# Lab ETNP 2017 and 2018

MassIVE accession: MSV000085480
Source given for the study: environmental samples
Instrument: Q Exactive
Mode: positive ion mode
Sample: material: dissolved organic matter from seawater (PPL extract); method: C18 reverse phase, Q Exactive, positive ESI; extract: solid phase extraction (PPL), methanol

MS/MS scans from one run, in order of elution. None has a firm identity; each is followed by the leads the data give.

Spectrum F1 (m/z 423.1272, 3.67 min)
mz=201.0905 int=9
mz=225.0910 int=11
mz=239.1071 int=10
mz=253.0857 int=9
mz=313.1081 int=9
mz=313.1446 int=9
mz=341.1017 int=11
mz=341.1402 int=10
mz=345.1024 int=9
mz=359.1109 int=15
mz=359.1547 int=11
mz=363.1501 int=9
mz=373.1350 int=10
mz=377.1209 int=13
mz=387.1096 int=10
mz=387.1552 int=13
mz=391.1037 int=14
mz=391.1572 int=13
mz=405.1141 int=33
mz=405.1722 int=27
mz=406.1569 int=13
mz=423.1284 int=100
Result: Precursor loses CH2O2 to 377.1209, CH2O2 + H2O to 359.1109.

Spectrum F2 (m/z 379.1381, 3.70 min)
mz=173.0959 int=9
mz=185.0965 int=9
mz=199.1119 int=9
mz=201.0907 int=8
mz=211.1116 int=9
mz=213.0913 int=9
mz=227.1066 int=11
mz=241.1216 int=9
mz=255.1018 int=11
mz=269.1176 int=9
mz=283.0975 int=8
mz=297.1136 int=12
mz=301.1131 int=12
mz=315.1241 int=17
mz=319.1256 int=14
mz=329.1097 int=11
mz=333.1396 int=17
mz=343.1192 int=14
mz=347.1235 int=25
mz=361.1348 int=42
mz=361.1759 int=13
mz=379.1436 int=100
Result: Unknown.

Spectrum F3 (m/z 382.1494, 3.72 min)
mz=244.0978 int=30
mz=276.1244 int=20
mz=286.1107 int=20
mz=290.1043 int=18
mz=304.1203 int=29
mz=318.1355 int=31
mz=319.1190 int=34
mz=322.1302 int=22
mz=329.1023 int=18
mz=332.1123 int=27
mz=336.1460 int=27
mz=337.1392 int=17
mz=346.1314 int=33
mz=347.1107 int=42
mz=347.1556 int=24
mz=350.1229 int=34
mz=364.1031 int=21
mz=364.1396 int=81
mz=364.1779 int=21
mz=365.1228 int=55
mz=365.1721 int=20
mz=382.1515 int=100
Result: Tentative composition C18H24NO8+.

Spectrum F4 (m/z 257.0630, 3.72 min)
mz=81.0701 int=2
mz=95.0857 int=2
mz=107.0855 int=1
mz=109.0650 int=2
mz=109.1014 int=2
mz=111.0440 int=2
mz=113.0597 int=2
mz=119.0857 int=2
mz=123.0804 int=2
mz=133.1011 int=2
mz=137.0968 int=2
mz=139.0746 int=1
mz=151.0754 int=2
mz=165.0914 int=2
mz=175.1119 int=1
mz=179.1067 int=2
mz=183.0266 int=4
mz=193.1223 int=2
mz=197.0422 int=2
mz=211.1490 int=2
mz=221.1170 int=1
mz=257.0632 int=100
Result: Ion C9H14NaO7+, likely [M+Na]+ of C9H14O7; structure open. Another ion of the same compound would help confirm this.
Peak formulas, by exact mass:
- 81.0701 C6H9+
- 95.0857 C7H11+
- 109.0650 C7H9O+
- 111.0440 C6H7O2+
- 113.0597 C6H9O2+
- 139.0746 C8H11O2+
- 183.0266 C6H8NaO5+ (C3H6O2 lost)
- 197.0422 C7H10NaO5+ (C2H4O2 lost)
- 257.0632 precursor

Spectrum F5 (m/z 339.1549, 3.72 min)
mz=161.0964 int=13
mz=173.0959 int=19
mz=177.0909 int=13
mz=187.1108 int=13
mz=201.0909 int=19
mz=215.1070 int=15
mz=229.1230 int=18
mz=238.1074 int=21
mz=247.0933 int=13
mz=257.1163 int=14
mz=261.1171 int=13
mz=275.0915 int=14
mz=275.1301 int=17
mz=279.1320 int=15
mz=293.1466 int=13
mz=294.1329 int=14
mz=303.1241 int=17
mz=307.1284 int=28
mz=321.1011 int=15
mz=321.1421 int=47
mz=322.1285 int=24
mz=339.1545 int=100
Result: Tentative composition C16H23N2O6+.
Peak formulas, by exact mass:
- 161.0964 C11H13O+
- 173.0959 C12H13O+
- 177.0909 C11H13O2+
- 187.1108 C13H15O+
- 201.0909 C13H13O2+
- 215.1070 C14H15O2+
- 229.1230 C15H17O2+
- 238.1074 C12H16NO4+
- 247.0933 C9H15N2O6+ (C7H8 lost)
- 275.0915 C15H15O5+ (CH8N2O lost)
- 294.1329 C15H20NO5+ (CH3NO lost)
- 307.1284 C15H19N2O5+ (CH4O lost)
- 322.1285 C16H20NO6+ (NH3 lost)
- 339.1545 precursor

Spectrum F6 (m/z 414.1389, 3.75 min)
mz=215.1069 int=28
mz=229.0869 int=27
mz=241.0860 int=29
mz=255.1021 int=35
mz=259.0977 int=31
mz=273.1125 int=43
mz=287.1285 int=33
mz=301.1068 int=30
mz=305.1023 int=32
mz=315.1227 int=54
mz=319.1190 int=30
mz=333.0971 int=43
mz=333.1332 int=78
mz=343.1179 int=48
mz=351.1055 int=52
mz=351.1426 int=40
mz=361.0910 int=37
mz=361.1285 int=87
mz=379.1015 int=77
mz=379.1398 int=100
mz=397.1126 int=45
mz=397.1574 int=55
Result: The ion is C18H24NO10+.
Peak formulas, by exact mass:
- 215.1069 C14H15O2+
- 229.0869 C14H13O3+
- 241.0860 C15H13O3+
- 255.1021 C16H15O3+
- 273.1125 C16H17O4+
- 287.1285 C17H19O4+
- 301.1068 C17H17O5+
- 305.1023 C16H17O6+
- 333.0971 C17H17O7+ (CH7NO3 lost)
- 361.0910 C18H17O8+ (2 H2O + NH3 lost)
- 379.1015 C18H19O9+ (H2O + NH3 lost)
- 397.1126 C18H21O10+ (NH3 lost)

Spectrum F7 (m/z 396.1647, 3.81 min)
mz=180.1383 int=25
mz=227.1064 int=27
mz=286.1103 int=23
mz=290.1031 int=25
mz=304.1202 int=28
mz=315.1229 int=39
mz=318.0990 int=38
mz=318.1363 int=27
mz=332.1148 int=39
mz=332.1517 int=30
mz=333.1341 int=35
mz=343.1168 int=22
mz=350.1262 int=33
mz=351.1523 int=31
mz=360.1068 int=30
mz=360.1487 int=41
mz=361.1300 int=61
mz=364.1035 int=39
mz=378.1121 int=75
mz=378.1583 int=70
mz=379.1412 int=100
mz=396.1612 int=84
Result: The ion is C19H26NO8+. This scan alone may not settle the call.

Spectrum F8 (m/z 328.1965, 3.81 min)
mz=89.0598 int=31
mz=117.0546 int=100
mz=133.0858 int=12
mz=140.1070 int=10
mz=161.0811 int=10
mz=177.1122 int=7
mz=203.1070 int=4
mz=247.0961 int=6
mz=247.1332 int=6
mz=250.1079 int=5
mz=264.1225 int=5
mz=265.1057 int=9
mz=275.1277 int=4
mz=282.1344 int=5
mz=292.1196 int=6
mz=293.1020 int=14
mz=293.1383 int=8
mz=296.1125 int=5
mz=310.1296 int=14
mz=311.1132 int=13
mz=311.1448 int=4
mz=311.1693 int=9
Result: Tentatively COC(=O)COCCOCCOCCOCCOCCO or a related isomer (C13H26O8, [M+NH4]+).
Peak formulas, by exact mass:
- 89.0598 C4H9O2+
- 117.0546 C5H9O3+
- 133.0858 C6H13O3+
- 161.0811 C7H13O4+
- 177.1122 C8H17O4+
- 311.1693 C13H27O8+ (NH3 lost)
Possible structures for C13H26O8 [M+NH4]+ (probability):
- 0.24 COC(=O)COCCOCCOCCOCCOCCO
- 0.76 not listed
